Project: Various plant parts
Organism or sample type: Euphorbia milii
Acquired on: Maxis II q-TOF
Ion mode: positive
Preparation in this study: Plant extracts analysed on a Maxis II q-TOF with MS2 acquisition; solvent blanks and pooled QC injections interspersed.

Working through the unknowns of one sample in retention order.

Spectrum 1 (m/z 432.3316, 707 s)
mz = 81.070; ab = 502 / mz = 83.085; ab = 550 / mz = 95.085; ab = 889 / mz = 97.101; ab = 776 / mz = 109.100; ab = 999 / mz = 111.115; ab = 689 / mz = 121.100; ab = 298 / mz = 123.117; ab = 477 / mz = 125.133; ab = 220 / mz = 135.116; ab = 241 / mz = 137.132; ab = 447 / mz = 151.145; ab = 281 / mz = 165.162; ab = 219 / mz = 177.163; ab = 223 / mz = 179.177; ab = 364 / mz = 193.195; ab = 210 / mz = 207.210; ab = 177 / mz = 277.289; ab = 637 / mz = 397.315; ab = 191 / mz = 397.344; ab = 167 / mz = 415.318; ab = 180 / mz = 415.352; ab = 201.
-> Best ion formula, uncertain: C23H46NO6+. (p = 0.77).
Annotated peaks: 81.070 = C6H9+; 83.085 = C6H11+; 95.085 = C7H11+; 97.101 = C7H13+; 109.100 = C8H13+; 111.115 = C8H15+; 123.117 = C9H15+; 125.133 = C9H17+; 135.116 = C10H15+; 137.132 = C10H17+; 165.162 = C12H21+; 177.163 = C13H21+; 179.177 = C13H23+; 193.195 = C14H25+; 207.210 = C15H27+; 277.289 = C20H37+

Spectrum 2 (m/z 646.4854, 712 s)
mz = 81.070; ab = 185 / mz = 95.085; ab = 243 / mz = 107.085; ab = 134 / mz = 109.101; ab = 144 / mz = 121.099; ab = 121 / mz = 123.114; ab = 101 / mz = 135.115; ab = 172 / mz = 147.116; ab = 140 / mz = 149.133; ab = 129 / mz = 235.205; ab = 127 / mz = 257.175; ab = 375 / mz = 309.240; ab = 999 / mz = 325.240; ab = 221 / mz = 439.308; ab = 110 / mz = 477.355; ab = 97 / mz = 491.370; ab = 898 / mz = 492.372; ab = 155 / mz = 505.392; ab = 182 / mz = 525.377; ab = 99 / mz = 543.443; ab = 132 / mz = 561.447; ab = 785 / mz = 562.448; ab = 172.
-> By mass alone: 81.070 C6H9+. Candidate ion formulas, none certain: C42H64NO4+ 0.18.

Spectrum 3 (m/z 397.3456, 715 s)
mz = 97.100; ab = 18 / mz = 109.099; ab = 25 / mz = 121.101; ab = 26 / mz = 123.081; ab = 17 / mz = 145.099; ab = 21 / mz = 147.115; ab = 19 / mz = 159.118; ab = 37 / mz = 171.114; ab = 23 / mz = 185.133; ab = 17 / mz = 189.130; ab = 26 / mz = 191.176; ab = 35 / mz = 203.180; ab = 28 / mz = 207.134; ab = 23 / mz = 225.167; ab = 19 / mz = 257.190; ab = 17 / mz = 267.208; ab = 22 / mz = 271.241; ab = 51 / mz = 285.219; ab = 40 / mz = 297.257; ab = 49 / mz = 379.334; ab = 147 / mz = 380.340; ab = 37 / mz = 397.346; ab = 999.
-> Best ion formula, uncertain: C28H45O+. Likely class: Steroids and steroid derivatives. (p = 0.62).
Annotated peaks: 97.100 = C7H13+; 123.081 = C8H11O+; 145.099 = C11H13+; 147.115 = C11H15+; 159.118 = C12H15+; 185.133 = C14H17+; 203.180 = C15H23+; 257.190 = C18H25O+; 267.208 = C20H27+; 271.241 = C20H31+; 285.219 = C20H29O+; 297.257 = C22H33+; 379.334 = C28H43+; 397.346 = C28H45O+ (precursor)

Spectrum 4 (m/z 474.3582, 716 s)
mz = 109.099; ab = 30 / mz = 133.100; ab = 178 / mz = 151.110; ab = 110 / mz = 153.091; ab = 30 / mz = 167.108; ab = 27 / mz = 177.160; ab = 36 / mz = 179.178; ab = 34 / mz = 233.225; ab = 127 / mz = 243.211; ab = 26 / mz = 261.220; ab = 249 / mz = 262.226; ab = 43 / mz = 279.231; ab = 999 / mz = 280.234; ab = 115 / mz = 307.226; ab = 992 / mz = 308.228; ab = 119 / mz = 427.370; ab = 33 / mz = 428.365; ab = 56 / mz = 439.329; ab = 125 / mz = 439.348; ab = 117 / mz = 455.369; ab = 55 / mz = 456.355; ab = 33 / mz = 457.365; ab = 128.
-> Best ion formula, uncertain: C29H48NO4+. (p = 0.85).
Annotated peaks: 151.110 = C10H15O+; 233.225 = C17H29+; 261.220 = C18H29O+; 279.231 = C18H31O2+; 307.226 = C19H31O3+

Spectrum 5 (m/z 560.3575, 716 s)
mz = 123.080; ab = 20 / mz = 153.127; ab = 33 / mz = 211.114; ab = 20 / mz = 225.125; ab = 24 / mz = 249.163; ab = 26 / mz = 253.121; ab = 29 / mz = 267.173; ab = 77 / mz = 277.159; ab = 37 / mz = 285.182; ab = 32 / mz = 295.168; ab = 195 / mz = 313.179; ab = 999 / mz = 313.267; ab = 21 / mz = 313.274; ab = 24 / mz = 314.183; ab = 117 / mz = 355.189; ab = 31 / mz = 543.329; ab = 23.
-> Best ion formula, uncertain: C32H50NO7+. (p = 0.65).
Annotated peaks: 267.173 = C19H23O+; 295.168 = C20H23O2+; 313.179 = C20H25O3+

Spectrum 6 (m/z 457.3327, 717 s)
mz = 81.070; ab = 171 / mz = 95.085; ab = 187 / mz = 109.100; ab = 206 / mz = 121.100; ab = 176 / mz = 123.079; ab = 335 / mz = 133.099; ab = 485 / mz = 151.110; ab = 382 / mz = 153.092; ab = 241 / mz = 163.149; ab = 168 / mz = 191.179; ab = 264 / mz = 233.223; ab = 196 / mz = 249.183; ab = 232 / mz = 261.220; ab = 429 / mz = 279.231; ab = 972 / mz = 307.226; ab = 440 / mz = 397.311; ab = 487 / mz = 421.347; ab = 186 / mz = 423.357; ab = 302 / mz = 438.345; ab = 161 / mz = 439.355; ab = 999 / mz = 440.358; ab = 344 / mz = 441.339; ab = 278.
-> Best ion formula, uncertain: C29H45O4+. Another ion of the same compound would help confirm this. (p = 0.82).
Annotated peaks: 81.070 = C6H9+; 95.085 = C7H11+; 109.100 = C8H13+; 123.079 = C8H11O+; 151.110 = C10H15O+; 153.092 = C9H13O2+; 163.149 = C12H19+; 191.179 = C14H23+; 233.223 = C17H29+; 249.183 = C16H25O2+; 261.220 = C18H29O+; 279.231 = C18H31O2+; 307.226 = C19H31O3+; 397.311 = C27H41O2+

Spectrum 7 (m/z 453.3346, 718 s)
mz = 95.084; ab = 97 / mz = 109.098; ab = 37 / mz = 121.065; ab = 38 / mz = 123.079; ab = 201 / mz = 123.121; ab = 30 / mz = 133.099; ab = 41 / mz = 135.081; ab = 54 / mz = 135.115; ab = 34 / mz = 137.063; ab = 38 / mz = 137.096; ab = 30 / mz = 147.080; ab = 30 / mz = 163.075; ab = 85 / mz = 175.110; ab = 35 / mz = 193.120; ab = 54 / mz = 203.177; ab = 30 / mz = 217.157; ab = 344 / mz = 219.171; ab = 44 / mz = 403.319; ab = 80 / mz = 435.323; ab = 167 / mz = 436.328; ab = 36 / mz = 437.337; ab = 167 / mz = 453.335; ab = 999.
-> Best ion formula, uncertain: C28H46NaO3+. Another ion of the same compound would help confirm this. (p = 0.87).
Annotated peaks: 121.065 = C8H9O+; 135.081 = C9H11O+; 137.096 = C9H13O+; 147.080 = C10H11O+; 435.323 = C28H44NaO2+; 453.335 = C28H46NaO3+ (precursor)

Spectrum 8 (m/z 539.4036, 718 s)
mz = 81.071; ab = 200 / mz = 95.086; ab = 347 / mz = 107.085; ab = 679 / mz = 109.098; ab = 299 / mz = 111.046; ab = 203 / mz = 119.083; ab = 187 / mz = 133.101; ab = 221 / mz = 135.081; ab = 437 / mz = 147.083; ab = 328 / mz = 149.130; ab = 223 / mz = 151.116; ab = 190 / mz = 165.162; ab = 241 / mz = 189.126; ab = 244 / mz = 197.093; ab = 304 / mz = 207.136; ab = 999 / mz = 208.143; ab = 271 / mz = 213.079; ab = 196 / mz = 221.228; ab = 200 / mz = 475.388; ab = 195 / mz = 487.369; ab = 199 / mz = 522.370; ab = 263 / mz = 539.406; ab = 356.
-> Mass differences fit CH2O2 + H2O to 475.388. By mass alone: 81.071 C6H9+.

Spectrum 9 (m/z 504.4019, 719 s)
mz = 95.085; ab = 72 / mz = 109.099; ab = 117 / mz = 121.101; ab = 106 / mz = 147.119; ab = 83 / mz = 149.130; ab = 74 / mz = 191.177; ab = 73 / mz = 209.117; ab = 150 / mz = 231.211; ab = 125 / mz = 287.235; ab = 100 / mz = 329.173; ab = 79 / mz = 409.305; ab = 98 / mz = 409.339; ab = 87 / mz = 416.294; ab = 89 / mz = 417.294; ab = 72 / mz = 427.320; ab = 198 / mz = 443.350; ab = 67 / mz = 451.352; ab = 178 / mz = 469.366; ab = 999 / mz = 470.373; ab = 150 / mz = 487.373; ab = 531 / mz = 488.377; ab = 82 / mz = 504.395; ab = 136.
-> Best ion formula, uncertain: C31H54NO4+. (p = 0.56).
Annotated peaks: 95.085 = C7H11+; 109.099 = C8H13+; 209.117 = C12H17O3+; 231.211 = C17H27+; 287.235 = C20H31O+; 409.305 = C28H41O2+; 427.320 = C28H43O3+; 443.350 = C29H47O3+; 451.352 = C31H47O2+; 469.366 = C31H49O3+; 487.373 = C31H51O4+

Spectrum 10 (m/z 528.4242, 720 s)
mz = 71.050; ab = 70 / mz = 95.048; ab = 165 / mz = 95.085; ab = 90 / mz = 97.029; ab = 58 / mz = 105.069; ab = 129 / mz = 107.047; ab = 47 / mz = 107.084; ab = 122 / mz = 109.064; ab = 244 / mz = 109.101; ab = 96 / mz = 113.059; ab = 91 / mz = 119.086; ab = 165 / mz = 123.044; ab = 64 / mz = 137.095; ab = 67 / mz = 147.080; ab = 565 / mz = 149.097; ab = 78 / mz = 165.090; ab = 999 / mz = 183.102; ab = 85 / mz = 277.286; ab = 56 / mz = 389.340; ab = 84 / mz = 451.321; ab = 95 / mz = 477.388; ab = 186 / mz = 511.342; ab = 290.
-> Candidate ion formulas, none certain: C30H58NO6+ 0.52. Assuming C30H58NO6+: fragment formulas: 277.286 C20H37+, 183.102 C10H15O3+, 165.090 C10H13O2+, 149.097 C10H13O+, 147.080 C10H11O+, 137.095 C9H13O+, 123.044 C7H7O2+, 119.086 C9H11+, 113.059 C6H9O2+, 109.101 C8H13+, 109.064 C7H9O+, 107.084 C8H11+, 105.069 C8H9+, 97.029 C5H5O2+, 95.085 C7H11+, 95.048 C6H7O+, 71.050 C4H7O+.

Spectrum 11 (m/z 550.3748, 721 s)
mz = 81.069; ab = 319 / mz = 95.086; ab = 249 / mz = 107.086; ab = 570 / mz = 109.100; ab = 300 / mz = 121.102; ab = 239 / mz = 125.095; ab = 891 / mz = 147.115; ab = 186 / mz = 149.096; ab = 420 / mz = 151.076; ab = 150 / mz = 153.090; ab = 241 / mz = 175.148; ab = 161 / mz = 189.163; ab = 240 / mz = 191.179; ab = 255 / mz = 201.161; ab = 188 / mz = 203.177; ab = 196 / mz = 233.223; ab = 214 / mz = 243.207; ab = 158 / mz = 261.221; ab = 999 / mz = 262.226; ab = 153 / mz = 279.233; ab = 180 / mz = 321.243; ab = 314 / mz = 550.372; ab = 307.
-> Candidate ion formulas, none certain: C31H52NO7+ 0.51. Assuming C31H52NO7+: assigned ions: 321.243 C20H33O3+, 279.233 C18H31O2+, 261.221 C18H29O+, 233.223 C17H29+, 203.177 C15H23+, 201.161 C15H21+, 191.179 C14H23+, 189.163 C14H21+, 175.148 C13H19+, 153.090 C9H13O2+, 151.076 C9H11O2+, 149.096 C10H13O+, 147.115 C11H15+, 125.095 C8H13O+, 109.100 C8H13+, 107.086 C8H11+, 95.086 C7H11+, 81.069 C6H9+.

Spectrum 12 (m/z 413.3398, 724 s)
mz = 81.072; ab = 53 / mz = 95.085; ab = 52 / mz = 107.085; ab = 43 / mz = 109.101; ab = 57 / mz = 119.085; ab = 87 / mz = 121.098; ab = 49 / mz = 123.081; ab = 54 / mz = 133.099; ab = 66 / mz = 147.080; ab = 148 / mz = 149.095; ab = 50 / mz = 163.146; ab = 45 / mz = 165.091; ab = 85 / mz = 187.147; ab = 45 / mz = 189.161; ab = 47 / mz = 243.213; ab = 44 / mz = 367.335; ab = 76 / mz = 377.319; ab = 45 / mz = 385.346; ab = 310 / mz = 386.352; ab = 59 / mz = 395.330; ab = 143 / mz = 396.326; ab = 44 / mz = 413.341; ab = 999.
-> Best ion formula, uncertain: C28H45O2+. Possibly formed in the source. (p = 0.78).
Annotated peaks: 95.085 = C7H11+; 107.085 = C8H11+; 109.101 = C8H13+; 119.085 = C9H11+; 123.081 = C8H11O+; 147.080 = C10H11O+; 149.095 = C10H13O+; 165.091 = C10H13O2+; 187.147 = C14H19+; 243.213 = C18H27+; 367.335 = C27H43+; 377.319 = C28H41+; 385.346 = C27H45O+; 395.330 = C28H43O+; 413.341 = C28H45O2+ (precursor)

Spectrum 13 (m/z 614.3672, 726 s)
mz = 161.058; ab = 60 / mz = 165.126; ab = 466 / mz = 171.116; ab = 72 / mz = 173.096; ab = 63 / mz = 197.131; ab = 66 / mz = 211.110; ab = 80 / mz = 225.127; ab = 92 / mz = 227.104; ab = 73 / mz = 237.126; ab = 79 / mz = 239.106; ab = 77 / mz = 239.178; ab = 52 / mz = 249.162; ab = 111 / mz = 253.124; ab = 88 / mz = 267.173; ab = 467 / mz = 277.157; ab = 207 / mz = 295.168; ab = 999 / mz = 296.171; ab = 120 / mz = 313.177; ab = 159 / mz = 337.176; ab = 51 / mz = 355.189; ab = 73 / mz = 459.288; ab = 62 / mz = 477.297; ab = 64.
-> Candidate ion formulas, none certain: C35H52NO8+ 0.16.

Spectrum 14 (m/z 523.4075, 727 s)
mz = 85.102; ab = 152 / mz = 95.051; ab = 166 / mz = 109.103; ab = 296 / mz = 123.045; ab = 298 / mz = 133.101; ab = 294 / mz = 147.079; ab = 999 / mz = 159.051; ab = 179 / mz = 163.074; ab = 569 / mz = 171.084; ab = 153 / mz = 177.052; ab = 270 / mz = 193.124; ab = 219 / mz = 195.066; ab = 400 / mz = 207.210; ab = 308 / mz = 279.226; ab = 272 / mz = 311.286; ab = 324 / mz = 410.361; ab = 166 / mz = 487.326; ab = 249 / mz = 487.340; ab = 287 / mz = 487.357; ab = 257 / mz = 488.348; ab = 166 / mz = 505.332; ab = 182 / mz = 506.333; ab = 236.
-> Best ion formula, uncertain: C30H55N2O5+. Another ion of the same compound would help confirm this. (p = 0.68).
Annotated peaks: 85.102 = C6H13+; 95.051 = C6H7O+; 109.103 = C8H13+; 123.045 = C7H7O2+; 147.079 = C10H11O+; 163.074 = C10H11O2+; 177.052 = C5H9N2O5+; 193.124 = C12H17O2+; 195.066 = C10H11O4+; 207.210 = C15H27+; 279.226 = C13H31N2O4+; 410.361 = C25H48NO3+

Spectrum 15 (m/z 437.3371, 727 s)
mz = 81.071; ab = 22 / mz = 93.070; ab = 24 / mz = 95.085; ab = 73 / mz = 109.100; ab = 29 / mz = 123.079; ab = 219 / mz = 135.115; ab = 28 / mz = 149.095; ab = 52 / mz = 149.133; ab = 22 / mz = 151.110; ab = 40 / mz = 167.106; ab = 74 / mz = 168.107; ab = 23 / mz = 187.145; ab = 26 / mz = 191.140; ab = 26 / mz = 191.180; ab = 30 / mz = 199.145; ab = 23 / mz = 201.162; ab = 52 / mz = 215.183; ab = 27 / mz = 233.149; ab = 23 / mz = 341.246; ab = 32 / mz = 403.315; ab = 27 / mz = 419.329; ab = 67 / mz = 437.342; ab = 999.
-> Best ion formula, uncertain: C30H45O2+. A better scan would help confirm this. (p = 0.84).
Annotated peaks: 81.071 = C6H9+; 93.070 = C7H9+; 95.085 = C7H11+; 109.100 = C8H13+; 123.079 = C8H11O+; 135.115 = C10H15+; 149.095 = C10H13O+; 151.110 = C10H15O+; 167.106 = C10H15O2+; 191.180 = C14H23+; 201.162 = C15H21+; 341.246 = C23H33O2+; 419.329 = C30H43O+; 437.342 = C30H45O2+ (precursor)
